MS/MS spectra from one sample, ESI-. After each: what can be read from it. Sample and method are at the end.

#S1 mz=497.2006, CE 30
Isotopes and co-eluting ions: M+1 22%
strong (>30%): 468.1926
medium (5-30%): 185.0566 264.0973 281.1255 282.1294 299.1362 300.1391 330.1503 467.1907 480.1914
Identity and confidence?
Mass differences fit CH2O to 467.1907. Composition C20H29N6O9-; not identified further. A better scan would help confirm this. Much of the strong signal is not assigned to this ion. Elutes at 173 s.

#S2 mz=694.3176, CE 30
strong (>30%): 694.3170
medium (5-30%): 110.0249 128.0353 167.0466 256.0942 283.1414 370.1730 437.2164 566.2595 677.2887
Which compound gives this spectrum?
Tentative composition C29H44N9O11-. Estimated probability 0.79. Elutes at 166 s.

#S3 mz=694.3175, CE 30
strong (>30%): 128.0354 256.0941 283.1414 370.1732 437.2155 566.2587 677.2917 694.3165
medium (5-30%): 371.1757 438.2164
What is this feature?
Mass differences fit NH3 to 677.2917. Fragment formulas: 566.2587 C24H36N7O9-, 370.1732 C15H24N5O6-, 256.0941 C10H14N3O5-, 128.0354 C5H6NO3-. Tentative composition C29H44N9O11-. Estimated probability 0.79. Elutes at 168 s.

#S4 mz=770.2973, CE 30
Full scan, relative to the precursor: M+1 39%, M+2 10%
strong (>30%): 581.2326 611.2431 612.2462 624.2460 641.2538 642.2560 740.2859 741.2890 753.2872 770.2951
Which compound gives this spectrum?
Mass differences fit CH2O to 740.2859, C5H7NO3 to 641.2538. Elutes at 175 s.

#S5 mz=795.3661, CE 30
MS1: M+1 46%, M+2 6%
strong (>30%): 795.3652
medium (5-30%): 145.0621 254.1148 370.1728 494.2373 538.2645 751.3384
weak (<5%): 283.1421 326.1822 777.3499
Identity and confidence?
Assigned ions: 751.3384 C31H47N10O12-, 494.2373 C21H32N7O7-, 326.1822 C13H28NO8-, 254.1148 C11H16N3O4-, 145.0621 C5H9N2O3-. C33H51N10O13-; most likely C33H52N10O13 as [M-H]-. No structure assigned. Estimated probability 0.82. Elutes at 171 s.

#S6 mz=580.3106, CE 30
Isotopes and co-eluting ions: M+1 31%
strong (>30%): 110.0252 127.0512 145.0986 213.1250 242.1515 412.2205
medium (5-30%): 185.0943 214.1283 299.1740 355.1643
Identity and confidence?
C26H42N7O8-; most likely C26H43N7O8 as [M-H]-. No structure assigned. A better scan would help confirm this. Estimated probability 0.91. Elutes at 176 s.

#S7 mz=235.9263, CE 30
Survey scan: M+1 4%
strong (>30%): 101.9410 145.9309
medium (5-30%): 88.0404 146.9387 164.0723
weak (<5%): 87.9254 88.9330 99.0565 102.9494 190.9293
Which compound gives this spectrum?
Likely inorganic or metal-containing ion. Estimated probability 0.80. Elutes at 166 s.

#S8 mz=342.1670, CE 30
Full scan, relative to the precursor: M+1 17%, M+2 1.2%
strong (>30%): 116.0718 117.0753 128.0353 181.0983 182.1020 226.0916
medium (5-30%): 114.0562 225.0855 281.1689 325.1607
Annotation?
[M-H]- of C15H25N3O6; a weak lead is Pro-Glu-Val, CC(C)C(NC(=O)C(CCC(=O)O)NC(=O)C1CCCN1)C(=O)O or something close to it. Class: Carboxylic acids and derivatives. A better scan would help confirm this. Estimated probability 0.69. Elutes at 177 s.
Ranked candidates for C15H25N3O6 [M-H]-: Pro-Glu-Val, CC(C)C(NC(=O)C(CCC(=O)O)NC(=O)C1CCCN1)C(=O)O (69%) | none of these (31%)

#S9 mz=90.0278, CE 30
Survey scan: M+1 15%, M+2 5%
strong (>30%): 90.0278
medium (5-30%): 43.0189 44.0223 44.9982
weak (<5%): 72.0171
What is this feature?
Mass differences fit CH2O2 to 44.0223. Composition C3H5O3-; not identified further. What was isolated is the M+1 isotope of that ion. Estimated probability 0.96. Elutes at 171 s.

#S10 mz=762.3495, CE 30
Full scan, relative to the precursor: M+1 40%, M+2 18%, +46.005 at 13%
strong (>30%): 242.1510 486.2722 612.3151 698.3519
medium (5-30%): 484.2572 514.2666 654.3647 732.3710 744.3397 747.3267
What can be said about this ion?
C35H52N7O10S-; most likely C35H53N7O10S as [M-H]-. No structure assigned. Estimated probability 0.81. Elutes at 191 s.

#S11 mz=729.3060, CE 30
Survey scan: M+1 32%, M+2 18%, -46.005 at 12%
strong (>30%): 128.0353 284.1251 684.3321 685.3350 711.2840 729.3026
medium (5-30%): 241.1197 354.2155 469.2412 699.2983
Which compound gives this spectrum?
By mass alone: 128.0353 C5H6NO3-. Elutes at 190 s.

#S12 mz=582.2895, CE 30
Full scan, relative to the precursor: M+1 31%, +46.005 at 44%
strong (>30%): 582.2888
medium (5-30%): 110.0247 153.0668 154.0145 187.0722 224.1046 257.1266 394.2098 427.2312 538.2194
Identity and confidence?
C25H40N7O9-; most likely C25H41N7O9 as [M-H]-. No structure assigned. A better scan would help confirm this. Estimated probability 0.79. Elutes at 185 s.

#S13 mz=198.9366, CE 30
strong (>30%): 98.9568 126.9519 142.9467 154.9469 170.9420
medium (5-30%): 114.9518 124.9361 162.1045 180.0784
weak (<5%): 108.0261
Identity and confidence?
Likely inorganic or metal-containing ion. Estimated probability 0.80. Elutes at 168 s.

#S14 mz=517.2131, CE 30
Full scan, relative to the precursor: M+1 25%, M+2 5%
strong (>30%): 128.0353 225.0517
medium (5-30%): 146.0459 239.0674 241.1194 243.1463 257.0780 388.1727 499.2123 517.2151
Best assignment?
Tentative composition C21H33N4O11-. Estimated probability 0.61. Elutes at 178 s.

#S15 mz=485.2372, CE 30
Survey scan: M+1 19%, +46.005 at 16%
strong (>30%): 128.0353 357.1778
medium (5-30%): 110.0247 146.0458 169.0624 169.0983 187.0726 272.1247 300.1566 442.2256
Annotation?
C20H33N6O8-; most likely C20H34N6O8 as [M-H]-. No structure assigned. Class: Carboxylic acids and derivatives. A better scan would help confirm this. Estimated probability 0.93. Elutes at 179 s.

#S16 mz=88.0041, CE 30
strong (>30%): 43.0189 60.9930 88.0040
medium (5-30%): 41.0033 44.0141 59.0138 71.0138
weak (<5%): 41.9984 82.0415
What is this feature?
Mass differences fit HCN to 60.9930, CO2 to 44.0141. By mass alone: 41.0033 C2HO-. Elutes at 166 s.

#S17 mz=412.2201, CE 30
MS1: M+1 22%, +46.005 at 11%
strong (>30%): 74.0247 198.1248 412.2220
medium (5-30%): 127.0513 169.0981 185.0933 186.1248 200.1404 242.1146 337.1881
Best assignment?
Mass differences fit C2H5NO2 to 337.1881. [M-H]- of C18H31N5O6; a weak lead is CCC(C)C(N)C(=O)N1CCCC1C(=O)NC(C)C(=O)NCC(=O)NCC(=O)O or something close to it. Class: Polypeptides. Estimated probability 0.51. Elutes at 184 s.

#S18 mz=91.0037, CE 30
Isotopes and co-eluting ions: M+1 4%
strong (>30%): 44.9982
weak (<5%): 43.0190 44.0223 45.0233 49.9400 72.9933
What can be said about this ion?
Mass differences fit CH2O2 to 44.9982. Composition C2H3O4-; not identified further. A better scan would help confirm this. Estimated probability 0.93. Elutes at 168 s.

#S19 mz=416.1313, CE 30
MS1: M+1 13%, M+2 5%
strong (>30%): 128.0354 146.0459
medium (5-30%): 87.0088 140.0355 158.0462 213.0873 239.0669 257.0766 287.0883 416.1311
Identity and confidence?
Main product ions: 146.0459 C5H8NO4-, 140.0355 C6H6NO3-, 128.0354 C5H6NO3-, 87.0088 C3H3O3-. C16H22N3O10-; most likely C16H23N3O10 as [M-H]-. No structure assigned. Estimated probability 0.83. Elutes at 176 s.

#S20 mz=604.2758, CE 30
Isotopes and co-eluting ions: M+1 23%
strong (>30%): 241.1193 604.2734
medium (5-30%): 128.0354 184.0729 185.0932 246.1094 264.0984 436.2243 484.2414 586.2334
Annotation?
By mass alone: 128.0354 C5H6NO3-. Elutes at 194 s.

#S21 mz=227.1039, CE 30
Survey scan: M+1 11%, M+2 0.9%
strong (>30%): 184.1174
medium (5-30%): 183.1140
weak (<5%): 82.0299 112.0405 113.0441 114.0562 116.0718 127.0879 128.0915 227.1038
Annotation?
Mass differences fit CO2 to 183.1140. Composition C10H15N2O4-; not identified further. May be an in-source fragment. Much of the strong signal is not assigned to this ion. Elutes at 188 s.

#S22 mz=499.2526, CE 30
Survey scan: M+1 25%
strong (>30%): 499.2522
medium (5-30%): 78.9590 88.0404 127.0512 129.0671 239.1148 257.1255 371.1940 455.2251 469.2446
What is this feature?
By mass alone: 129.0671 C5H9N2O2-, 127.0512 C5H7N2O2-, 88.0404 C3H6NO2-. Candidate ion formulas, none certain: C21H35N6O8- (88% of fragment height). Elutes at 185 s.

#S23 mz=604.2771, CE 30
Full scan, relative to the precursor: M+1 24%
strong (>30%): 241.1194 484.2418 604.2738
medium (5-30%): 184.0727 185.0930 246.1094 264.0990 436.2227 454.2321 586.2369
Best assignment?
Not annotated. Elutes at 194 s.

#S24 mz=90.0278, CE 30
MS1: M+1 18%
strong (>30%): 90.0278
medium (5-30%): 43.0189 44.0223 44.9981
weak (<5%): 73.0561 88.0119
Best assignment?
Mass differences fit CH2O2 to 44.0223. Composition C3H5O3-; not identified further. What was isolated is the M+1 isotope of that ion. Estimated probability 0.98. Elutes at 180 s.

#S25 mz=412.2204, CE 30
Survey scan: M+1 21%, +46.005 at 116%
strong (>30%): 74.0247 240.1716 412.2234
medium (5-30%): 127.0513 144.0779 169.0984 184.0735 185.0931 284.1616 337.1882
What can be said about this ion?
Mass differences fit C2H5NO2 to 337.1882. By mass alone: 169.0984 C8H13N2O2-, 144.0779 C5H10N3O2-, 127.0513 C5H7N2O2-, 74.0247 C2H4NO2-. Candidate ion formulas, none certain: C18H30N5O6- (79% of fragment height). If right, neutral C18H31N5O6, [M-H]-. Elutes at 189 s.

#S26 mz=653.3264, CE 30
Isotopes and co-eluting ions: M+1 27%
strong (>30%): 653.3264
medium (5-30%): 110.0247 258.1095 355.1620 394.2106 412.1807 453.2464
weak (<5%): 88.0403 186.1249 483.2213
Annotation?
C28H45N8O10-; most likely C28H46N8O10 as [M-H]-. No structure assigned. Estimated probability 0.82. Elutes at 190 s.

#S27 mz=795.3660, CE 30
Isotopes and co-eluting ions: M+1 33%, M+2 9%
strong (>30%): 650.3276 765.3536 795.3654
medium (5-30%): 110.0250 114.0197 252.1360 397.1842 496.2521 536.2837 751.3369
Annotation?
Mass differences fit CH2O to 765.3536. C33H51N10O13-; most likely C33H52N10O13 as [M-H]-. No structure assigned. Estimated probability 0.87. Elutes at 176 s.

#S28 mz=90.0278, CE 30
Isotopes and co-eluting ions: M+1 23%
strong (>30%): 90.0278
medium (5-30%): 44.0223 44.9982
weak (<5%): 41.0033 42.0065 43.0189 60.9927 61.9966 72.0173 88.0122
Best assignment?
Mass differences fit C2H4 to 61.9966, CH2O2 to 44.0223. Composition C3H5O3-; not identified further. What was isolated is the M+1 isotope of that ion. Estimated probability 0.96. Elutes at 167 s.

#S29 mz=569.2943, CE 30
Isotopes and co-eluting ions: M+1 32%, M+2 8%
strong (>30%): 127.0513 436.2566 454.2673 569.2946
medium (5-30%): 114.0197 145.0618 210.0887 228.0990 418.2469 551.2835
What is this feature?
Mass differences fit H2O to 551.2835. Peaks explained: 454.2673 C21H36N5O6-, 127.0513 C5H7N2O2-. [M-H]- of C25H42N6O9; a weak lead is CCC(C)C(NC(=O)C(N)CCC(=O)O)C(=O)NC(C(=O)N1CCCC1C(=O)NC(CC(N)=O)C(=O)O)C(C)C or something close to it. Estimated probability 0.51. Elutes at 195 s.

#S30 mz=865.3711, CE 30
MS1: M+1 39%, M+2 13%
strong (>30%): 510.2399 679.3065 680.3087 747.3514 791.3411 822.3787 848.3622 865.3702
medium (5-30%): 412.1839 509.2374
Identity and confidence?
Unassigned. Elutes at 177 s.

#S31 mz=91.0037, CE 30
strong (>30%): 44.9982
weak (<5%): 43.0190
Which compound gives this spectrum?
Mass differences fit CH2O2 to 44.9982. Composition C2H3O4-; not identified further. A better scan would help confirm this. Estimated probability 0.96. Elutes at 191 s.

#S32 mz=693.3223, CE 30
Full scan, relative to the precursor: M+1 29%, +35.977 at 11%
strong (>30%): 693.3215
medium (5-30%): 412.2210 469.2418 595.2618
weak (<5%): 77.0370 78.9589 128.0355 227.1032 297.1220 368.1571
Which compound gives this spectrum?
By mass alone: 128.0355 C5H6NO3-. Elutes at 194 s.

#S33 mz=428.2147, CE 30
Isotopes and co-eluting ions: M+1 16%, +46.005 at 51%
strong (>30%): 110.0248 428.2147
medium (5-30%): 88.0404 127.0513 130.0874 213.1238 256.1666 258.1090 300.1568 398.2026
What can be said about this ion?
C18H30N5O7-; most likely C18H31N5O7 as [M-H]-. No structure assigned. Class: Carboxylic acids and derivatives. A better scan would help confirm this. Estimated probability 0.90. Elutes at 193 s.

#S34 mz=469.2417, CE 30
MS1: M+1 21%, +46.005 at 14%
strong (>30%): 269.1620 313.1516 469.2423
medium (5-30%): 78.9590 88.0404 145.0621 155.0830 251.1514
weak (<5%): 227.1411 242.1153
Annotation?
C20H33N6O7-; most likely C20H34N6O7 as [M-H]-. No structure assigned. A better scan would help confirm this. Estimated probability 0.73. Elutes at 179 s.

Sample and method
Source: Lacticaseibacillus casei
Mass spectrometer: Thermo Orbitrap Exploris 120
Run details: material: bacterial cells; method: negative ion mode, reversed phase; genotype: evolved strain; medium: MRS; time: 2 hours; treatment: hydrogen peroxide oxidative stress; dose: 1.5 mM
Dataset: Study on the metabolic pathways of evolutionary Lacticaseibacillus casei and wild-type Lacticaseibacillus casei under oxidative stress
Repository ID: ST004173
